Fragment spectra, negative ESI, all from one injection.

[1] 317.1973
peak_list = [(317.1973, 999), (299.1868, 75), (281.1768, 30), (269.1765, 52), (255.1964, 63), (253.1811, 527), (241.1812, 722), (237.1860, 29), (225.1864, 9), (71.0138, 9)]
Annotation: Main product ions: 299.1868 C16H27O5-, 253.1811 C15H25O3-, 241.1812 C14H25O3-. [M-H]- of C16H30O6; a weak lead is 2,3-dihydroxyhexadecanedioic acid, O=C(O)CCCCCCCCCCCCC(O)C(O)C(=O)O or something close to it. (p = 0.52). Energy setting: 27.5.
Ranked candidates for C16H30O6 [M-H]-: 2,3-dihydroxyhexadecanedioic acid, O=C(O)CCCCCCCCCCCCC(O)C(O)C(=O)O 0.52 | not listed 0.48

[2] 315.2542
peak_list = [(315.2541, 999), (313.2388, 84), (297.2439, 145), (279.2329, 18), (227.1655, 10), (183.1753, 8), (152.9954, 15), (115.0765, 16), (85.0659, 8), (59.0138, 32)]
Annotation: Main product ions: 297.2439 C18H33O3-, 279.2329 C18H31O2-, 59.0138 C2H3O2-. [M-H]- of C18H36O4; a weak lead is 13,14-dihydroxy-octadecanoic acid, CCCCC(O)C(O)CCCCCCCCCCCC(=O)O or something close to it. (p = 0.60). Energy setting: 27.5.
Ranked candidates for C18H36O4 [M-H]-: 13,14-dihydroxy-octadecanoic acid, CCCCC(O)C(O)CCCCCCCCCCCC(=O)O 0.60 | 6,7-dihydroxyoctadecanoic acid, CCCCCCCCCCCC(O)C(O)CCCCC(=O)O 0.04 | 13,16-dihydroxyoctadecanoic acid, CCC(O)CCC(O)CCCCCCCCCCCC(=O)O 0.03 | not listed 0.33

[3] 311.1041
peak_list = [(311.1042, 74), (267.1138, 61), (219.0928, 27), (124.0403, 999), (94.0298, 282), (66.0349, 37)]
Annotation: C17H15N2O4-; most likely C17H16N2O4 as [M-H]-. No structure assigned. (p = 0.85). Energy setting: 27.5.
Ranked candidates for C17H16N2O4 [M-H]-: Cc1ccc(C(=O)NC(Cc2c[nH]c3ccccc23)C(=O)O)o1 0.15 | not listed 0.85

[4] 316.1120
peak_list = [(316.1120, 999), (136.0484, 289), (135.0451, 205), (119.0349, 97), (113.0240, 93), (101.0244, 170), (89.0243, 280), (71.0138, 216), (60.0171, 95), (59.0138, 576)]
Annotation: Losses from the precursor: C6H12O6 to 136.0484. By mass alone: 113.0240 C5H5O3-, 101.0244 C4H5O3-, 89.0243 C3H5O3-, 71.0138 C3H3O2-, 59.0138 C2H3O2-. Possible markers: 113.0240 (hexuronic acid or hexose fragment), 89.0243 (lactate). Energy setting: 27.5.

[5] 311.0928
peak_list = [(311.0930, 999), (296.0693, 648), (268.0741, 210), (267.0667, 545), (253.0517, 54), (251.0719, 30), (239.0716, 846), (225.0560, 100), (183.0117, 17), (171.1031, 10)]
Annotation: Main product ions: 267.0667 C16H11O4-, 239.0716 C15H11O3-. Tentatively COc1c(-c2ccc(O)cc2)oc2cc(O)c(C)c(C)c2c1=O (C18H16O5, [M-H]-). (p = 0.51). Energy setting: 27.5.
Ranked candidates for C18H16O5 [M-H]-: COc1c(-c2ccc(O)cc2)oc2cc(O)c(C)c(C)c2c1=O 0.51 | 5,7-Dihydroxy-3-methoxy-6,8-dimethylflavone, COc1c(-c2ccccc2)oc2c(C)c(O)c(C)c(O)c2c1=O 0.05 | COc1c(O)c(C)cc2c1C(=O)c1c(cc(C)c(C)c1O)C2=O 0.04 | COc1c(-c2ccc(O)cc2)oc2cc(C)c(C)c(O)c2c1=O (in silico) 0.04 | not listed 0.36

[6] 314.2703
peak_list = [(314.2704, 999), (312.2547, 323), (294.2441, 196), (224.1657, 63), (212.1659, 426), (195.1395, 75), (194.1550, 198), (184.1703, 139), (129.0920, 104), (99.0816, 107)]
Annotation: C18H36NO3-; most likely C18H37NO3 as [M-H]-. No structure assigned. Energy setting: 27.5.

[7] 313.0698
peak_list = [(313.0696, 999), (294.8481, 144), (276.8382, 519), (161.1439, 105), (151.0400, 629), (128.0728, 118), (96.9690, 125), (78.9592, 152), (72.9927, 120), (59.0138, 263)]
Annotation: By mass alone: 72.9927 C2HO3-, 59.0138 C2H3O2-. Energy setting: 27.5.

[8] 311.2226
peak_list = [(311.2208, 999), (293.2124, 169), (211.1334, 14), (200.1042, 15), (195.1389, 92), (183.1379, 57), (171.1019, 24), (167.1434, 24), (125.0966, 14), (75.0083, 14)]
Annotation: Losses from the precursor: H2O to 293.2124. By mass alone: 75.0083 C2H3O3-. Energy setting: 27.5.

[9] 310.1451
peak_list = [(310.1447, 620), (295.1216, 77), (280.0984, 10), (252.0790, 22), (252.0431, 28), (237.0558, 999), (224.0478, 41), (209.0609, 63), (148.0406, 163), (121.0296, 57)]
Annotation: [M-H]- of C19H21NO3; a weak lead is Thebaine, COC1=CC=C2C3Cc4ccc(OC)c5c4C2(CCN3C)C1O5 or something close to it. (p = 0.53). Energy setting: 27.5.
Ranked candidates for C19H21NO3 [M-H]-: Thebaine, COC1=CC=C2C3Cc4ccc(OC)c5c4C2(CCN3C)C1O5 0.46 | not listed 0.54

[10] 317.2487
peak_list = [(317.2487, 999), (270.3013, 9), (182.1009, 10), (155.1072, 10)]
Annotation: Ion formula C21H33O2-; adduct and structure open. Energy setting: 27.5.

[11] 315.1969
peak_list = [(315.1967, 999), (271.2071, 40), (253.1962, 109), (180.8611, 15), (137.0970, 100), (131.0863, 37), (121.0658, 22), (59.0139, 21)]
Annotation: Fragments: 271.2071 C19H27O-, 253.1962 C19H25-, 137.0970 C9H13O-, 131.0863 C10H11-. Tentatively 5,6-epoxyretinoate, CC(C=CC12OC1(C)CCCC2(C)C)=CC=CC(C)=CC(=O)O (C20H28O3, [M-H]-). Class: Prenol lipids. (p = 0.53). Energy setting: 27.5.
Ranked candidates for C20H28O3 [M-H]-: 5,6-epoxyretinoate, CC(C=CC12OC1(C)CCCC2(C)C)=CC=CC(C)=CC(=O)O 0.53 | CC(C#CC1(O)C(C)CCCC1(C)C)=CC=CC(C)=CC(=O)O 0.04 | CC(C=CC1C(C)C(=O)CCC1(C)C)=CC=CC(C)=CC(=O)O 0.04 | not listed 0.39

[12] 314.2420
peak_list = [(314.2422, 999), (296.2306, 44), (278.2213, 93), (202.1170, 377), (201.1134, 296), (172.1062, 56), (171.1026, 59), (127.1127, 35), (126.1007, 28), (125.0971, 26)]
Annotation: Losses from the precursor: H2O to 296.2306, 2 H2O to 278.2213. Energy setting: 27.5.

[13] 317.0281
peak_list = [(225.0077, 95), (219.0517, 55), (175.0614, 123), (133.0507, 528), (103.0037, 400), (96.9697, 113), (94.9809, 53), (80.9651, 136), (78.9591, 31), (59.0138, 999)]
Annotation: By mass alone: 103.0037 C3H3O4-, 59.0138 C2H3O2-. Energy setting: 27.5.

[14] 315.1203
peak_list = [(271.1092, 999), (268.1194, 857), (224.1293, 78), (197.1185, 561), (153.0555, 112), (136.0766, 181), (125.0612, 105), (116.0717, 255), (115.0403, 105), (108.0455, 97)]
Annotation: By mass alone: 136.0766 C8H10NO-, 125.0612 C7H9O2-, 116.0717 C5H10NO2-, 115.0403 C5H7O3-, 108.0455 C6H6NO-. Energy setting: 27.5.

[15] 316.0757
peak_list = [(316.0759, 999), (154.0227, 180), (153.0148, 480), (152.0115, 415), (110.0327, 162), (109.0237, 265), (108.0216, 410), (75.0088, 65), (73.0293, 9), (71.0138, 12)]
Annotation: Losses from the precursor: C6H10O5 to 154.0227. By mass alone: 75.0088 C2H3O3-. Energy setting: 27.5.

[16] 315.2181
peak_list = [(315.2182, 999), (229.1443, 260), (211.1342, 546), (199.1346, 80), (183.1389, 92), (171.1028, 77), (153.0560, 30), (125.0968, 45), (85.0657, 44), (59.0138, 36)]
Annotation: Tentatively the lipid FA 17:1;O3 (C17H32O5, [M-H]-). (p = 0.75). Energy setting: 27.5.

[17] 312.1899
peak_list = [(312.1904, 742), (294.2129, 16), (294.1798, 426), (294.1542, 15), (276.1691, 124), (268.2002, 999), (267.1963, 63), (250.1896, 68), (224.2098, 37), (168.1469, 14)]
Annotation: Losses from the precursor: H2O to 294.1798, 2 H2O to 276.1691, CO2 to 268.2002. Energy setting: 27.5.

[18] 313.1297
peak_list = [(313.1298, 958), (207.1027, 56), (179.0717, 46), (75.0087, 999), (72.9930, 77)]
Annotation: C15H21O7-; most likely C15H22O7 as [M-H]-. No structure assigned. (p = 0.74). Energy setting: 27.5.

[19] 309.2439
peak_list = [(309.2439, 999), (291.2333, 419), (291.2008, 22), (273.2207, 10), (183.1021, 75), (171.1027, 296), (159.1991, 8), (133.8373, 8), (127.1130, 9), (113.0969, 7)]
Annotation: Fragment formulas: 291.2333 C19H31O2-, 171.1027 C9H15O3-. Tentatively the lipid FA 19:2;O (C19H34O3, [M-H]-). (p = 0.65). Energy setting: 27.5.

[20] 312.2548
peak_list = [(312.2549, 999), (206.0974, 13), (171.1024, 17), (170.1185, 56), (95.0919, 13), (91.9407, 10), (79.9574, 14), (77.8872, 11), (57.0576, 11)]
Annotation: C18H34NO3-; most likely C18H35NO3 as [M-H]-. No structure assigned. (p = 0.74). Energy setting: 27.5.
Ranked candidates for C18H35NO3 [M-H]-: N-palmitoylglycine, CCCCCCCCCCCCCCCC(=O)NCC(=O)O 0.21 | [(Z)-non-6-enyl] 7-(2-hydroxyethylamino)heptanoate, CCC=CCCCCCOC(=O)CCCCCCNCCO 0.04 | not listed 0.75

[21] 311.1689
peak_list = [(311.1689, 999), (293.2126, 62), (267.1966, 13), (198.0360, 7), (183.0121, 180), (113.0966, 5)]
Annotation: Peaks explained: 267.1966 C16H27O3-, 183.0121 C8H7O3S-. C17H27O3S-; most likely C17H28O3S as [M-H]-. No structure assigned. (p = 0.86). Energy setting: 27.5.
Ranked candidates for C17H28O3S [M-H]-: 4-undecan-3-ylbenzenesulfonic acid, CCCCCCCCC(CC)c1ccc(S(=O)(=O)O)cc1 0.28 | C11-LAS, CCCCCCC(CCCC)c1ccc(S(=O)(=O)O)cc1 0.14 | 4-undecylbenzenesulfonic acid, CCCCCCCCCCCc1ccc(S(=O)(=O)O)cc1 0.05 | not listed 0.53

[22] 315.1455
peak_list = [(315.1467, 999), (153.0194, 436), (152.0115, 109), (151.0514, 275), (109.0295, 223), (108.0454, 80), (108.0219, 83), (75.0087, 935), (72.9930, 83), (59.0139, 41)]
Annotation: Peaks explained: 153.0194 C7H5O4-, 109.0295 C6H5O2-, 75.0087 C2H3O3-. C15H23O7-; most likely C15H24O7 as [M-H]-. No structure assigned. (p = 0.85). Energy setting: 27.5.

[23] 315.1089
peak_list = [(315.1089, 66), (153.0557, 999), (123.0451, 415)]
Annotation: Peaks explained: 153.0557 C8H9O3-, 123.0451 C7H7O2-. [M-H]- of C14H20O8; a weak lead is Cimidahurinine, OCCc1ccc(O)c(OC2OC(CO)C(O)C(O)C2O)c1 or something close to it. (p = 0.51). Energy setting: 27.5.
Ranked candidates for C14H20O8 [M-H]-: 2-Hydroxy-4-(2-hydroxyethyl)phenyl-beta-D-glucopyranoside, OCCc1ccc(OC2OC(CO)C(O)C(O)C2O)c(O)c1 0.10 | Cimidahurinine, OCCc1ccc(O)c(OC2OC(CO)C(O)C(O)C2O)c1 0.05 | not listed 0.85

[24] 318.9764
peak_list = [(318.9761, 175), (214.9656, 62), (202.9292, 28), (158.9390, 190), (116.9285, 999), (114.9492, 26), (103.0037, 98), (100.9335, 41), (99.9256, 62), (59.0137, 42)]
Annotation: Reads as inorganic or metal-containing ion. (p = 0.80). Energy setting: 27.5.

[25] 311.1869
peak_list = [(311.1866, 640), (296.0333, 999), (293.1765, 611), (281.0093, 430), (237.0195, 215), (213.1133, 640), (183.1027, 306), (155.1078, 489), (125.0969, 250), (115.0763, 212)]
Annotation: Fragment formulas: 293.1765 C17H25O4-, 213.1133 C11H17O4-, 155.1078 C9H15O2-. Ion formula probably C17H27O5-. (p = 0.87). Energy setting: 27.5.
Ranked candidates for C17H28O5 [M-H]-: Arteether, CCOC1OC2OC3(C)CCC4C(C)CCC(C1C)C24OO3 0.07 | O=C(O)C1(CCCCC(O)CCCCC2(C(=O)O)CC2)CC1 0.04 | not listed 0.89

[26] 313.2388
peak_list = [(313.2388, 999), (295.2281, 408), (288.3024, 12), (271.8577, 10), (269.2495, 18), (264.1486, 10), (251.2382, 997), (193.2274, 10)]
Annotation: Main product ions: 295.2281 C18H31O3-, 251.2382 C17H31O-. Tentatively the lipid FA 18:1;O2 (C18H34O4, [M-H]-). (p = 0.52). Energy setting: 27.5.

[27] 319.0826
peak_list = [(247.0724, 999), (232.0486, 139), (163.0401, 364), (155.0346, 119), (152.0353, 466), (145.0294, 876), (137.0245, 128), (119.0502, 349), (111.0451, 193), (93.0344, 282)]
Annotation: By mass alone: 111.0451 C6H7O2-, 93.0344 C6H5O-. Possible markers: 93.0344 (phenolate). Energy setting: 27.5.

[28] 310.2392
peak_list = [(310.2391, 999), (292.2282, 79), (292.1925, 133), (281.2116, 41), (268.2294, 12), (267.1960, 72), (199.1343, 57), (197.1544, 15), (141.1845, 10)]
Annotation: Ion formula probably C18H32NO3-. (p = 0.87). Energy setting: 27.5.
Ranked candidates for C18H33NO3 [M-H]-: 16-hydroxyiminooctadec-9-enoic acid, CCC(CCCCCC=CCCCCCCCC(=O)O)=NO 0.33 | 16-(ethenylamino)-16-oxohexadecanoic acid, C=CNC(=O)CCCCCCCCCCCCCCC(=O)O 0.10 | not listed 0.57

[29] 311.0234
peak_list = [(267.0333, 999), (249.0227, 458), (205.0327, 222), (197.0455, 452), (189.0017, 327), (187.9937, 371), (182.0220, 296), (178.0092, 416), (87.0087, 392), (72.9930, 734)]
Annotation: Tentative formulas, best first: C13H11O7S- 0.88. The first would be C13H12O7S as [M-H]-. If C13H11O7S-: fragments: 267.0333 C12H11O5S-, 72.9930 C2HO3-. Losses from the precursor: CO2 to 267.0333. Energy setting: 27.5.

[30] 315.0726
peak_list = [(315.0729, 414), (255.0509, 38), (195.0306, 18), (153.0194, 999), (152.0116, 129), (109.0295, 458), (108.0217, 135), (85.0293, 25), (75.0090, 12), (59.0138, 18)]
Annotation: Fragment formulas: 153.0194 C7H5O4-, 109.0295 C6H5O2-. [M-H]- of C13H16O9; a weak lead is 2,3-dihydroxybenzoic acid 3-O-glucoside, O=C(O)c1cccc(OC2OC(CO)C(O)C(O)C2O)c1O or something close to it. Class: Organooxygen compounds. (p = 0.51). Energy setting: 27.5.
Ranked candidates for C13H16O9 [M-H]-: 2,3-dihydroxybenzoic acid 3-O-glucoside, O=C(O)c1cccc(OC2OC(CO)C(O)C(O)C2O)c1O 0.18 | Protocatechuic acid 3-glucoside, O=C(O)c1ccc(O)c(OC2OC(CO)C(O)C(O)C2O)c1 0.09 | Protocatechuic acid 4-O-beta-glucoside, O=C(O)c1ccc(OC2OC(CO)C(O)C(O)C2O)c(O)c1 0.06 | not listed 0.67

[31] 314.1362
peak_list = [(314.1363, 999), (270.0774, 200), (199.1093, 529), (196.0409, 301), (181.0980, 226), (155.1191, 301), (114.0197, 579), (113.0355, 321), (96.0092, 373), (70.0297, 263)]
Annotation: C13H20N3O6-; most likely C13H21N3O6 as [M-H]-. No structure assigned. (p = 0.87). Energy setting: 27.5.

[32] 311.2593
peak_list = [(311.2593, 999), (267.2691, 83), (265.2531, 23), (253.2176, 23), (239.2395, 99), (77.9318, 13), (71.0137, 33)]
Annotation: Ion formula C19H35O3-; adduct and structure open. (p = 1.00). Energy setting: 27.5.

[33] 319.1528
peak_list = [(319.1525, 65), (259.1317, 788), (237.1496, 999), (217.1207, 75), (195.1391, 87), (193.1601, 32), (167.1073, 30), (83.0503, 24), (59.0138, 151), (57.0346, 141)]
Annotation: Losses from the precursor: C2H4O2 to 259.1317. By mass alone: 59.0138 C2H3O2-, 57.0346 C3H5O-. Energy setting: 27.5.

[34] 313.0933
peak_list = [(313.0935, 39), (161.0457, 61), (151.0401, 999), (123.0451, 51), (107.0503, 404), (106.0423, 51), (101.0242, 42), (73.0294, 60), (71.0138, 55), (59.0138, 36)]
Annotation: [M-H]- of C14H18O8; a weak lead is O=C(O)Cc1ccc(OC2OC(CO)C(O)C(O)C2O)cc1 or something close to it. Class: Organooxygen compounds. (p = 0.51). Energy setting: 27.5.
Ranked candidates for C14H18O8 [M-H]-: O=C(O)Cc1ccc(OC2OC(CO)C(O)C(O)C2O)cc1 0.26 | not listed 0.74

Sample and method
Study organism: Coptis chinensis
Acquired on: Q Exactive
Study: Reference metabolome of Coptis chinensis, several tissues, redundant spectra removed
